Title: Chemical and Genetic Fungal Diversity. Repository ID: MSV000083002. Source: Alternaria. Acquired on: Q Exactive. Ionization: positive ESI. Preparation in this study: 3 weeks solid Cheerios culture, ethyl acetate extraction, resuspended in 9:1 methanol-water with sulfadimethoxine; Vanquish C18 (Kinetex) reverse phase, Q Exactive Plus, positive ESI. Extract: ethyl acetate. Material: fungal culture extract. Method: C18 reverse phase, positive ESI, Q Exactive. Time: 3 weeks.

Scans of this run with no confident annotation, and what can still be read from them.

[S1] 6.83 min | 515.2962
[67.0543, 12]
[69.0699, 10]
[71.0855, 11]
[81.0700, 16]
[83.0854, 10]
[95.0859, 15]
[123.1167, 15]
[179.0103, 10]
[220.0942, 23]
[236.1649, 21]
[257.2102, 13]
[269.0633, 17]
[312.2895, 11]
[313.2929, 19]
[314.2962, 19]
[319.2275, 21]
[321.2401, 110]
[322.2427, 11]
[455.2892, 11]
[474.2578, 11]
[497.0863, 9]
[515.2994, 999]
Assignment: By mass alone: 123.1167 C9H15+, 95.0859 C7H11+, 83.0854 C6H11+, 81.0700 C6H9+, 71.0855 C5H11+, 69.0699 C5H9+, 67.0543 C5H7+. Formula: undetermined. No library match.

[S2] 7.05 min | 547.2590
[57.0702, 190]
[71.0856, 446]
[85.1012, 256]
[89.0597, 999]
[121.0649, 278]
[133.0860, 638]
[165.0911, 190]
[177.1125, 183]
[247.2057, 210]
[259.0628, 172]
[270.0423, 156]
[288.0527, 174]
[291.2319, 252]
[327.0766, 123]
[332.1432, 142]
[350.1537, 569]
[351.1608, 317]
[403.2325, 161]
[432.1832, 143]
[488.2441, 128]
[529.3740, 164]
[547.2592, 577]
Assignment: Ion formula probably C35H35N2O4+. This spectrum alone may not be enough to confirm it.
Structure candidates for C35H34N2O4 [M+H]+, most likely first: O=C(NCCCCCNC(=O)OCC1c2ccccc2-c2ccccc21)OCC1c2ccccc2-c2ccccc21 (in silico), p=0.12; none of these, p=0.88
Assigned peaks: 547.2592: C35H35N2O4+ precursor; 432.1832: C29H24N2O2+•; 351.1608: C25H21NO+•; 350.1537: C25H20NO+; 332.1432: C25H18N+; 327.0766: C20H11N2O3+; 259.0628: C17H9NO2+•; 165.0911: C10H13O2+; 121.0649: C8H9O+; 85.1012: C6H13+; 71.0856: C5H11+; 57.0702: C4H9+

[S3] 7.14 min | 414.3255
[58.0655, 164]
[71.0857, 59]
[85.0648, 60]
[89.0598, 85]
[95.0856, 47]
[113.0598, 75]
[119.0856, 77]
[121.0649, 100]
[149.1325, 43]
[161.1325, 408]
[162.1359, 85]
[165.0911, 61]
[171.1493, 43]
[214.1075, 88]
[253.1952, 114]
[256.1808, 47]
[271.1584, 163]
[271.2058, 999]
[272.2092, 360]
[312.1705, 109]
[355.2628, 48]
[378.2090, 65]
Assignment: By mass alone: 165.0911 C10H13O2+, 161.1325 C12H17+, 121.0649 C8H9O+, 119.0856 C9H11+, 113.0598 C6H9O2+, 89.0598 C4H9O2+, 85.0648 C5H9O+, 71.0857 C5H11+, 58.0655 C3H8N+. Formula: undetermined. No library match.
